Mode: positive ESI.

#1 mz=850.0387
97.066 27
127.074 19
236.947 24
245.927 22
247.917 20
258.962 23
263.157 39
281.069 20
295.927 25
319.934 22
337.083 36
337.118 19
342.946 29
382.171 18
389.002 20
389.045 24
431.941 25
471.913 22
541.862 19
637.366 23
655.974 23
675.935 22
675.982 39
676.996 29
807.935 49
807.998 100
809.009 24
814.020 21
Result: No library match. Formula: undetermined. Precursor loses 2 H2O to 814.020, C3H6 to 807.998. Small ions: 97.066 C6H9O+. Retention time: 3.7 min.

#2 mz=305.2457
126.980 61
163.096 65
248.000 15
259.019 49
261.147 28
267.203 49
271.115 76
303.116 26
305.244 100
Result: Composition C18H34NaO2+; not identified further. Another ion of the same compound would help confirm this. Retention time: 3.9 min.

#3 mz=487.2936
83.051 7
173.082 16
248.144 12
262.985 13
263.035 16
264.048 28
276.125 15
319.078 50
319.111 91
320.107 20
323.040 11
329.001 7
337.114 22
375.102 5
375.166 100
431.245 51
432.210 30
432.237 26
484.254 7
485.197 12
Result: Ion formula probably C29H44O4P+. This scan alone may not settle the call. Some main peaks are unassigned, so the spectrum may be mixed. Retention time: 6.9 min.

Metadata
MS platform: maXis
This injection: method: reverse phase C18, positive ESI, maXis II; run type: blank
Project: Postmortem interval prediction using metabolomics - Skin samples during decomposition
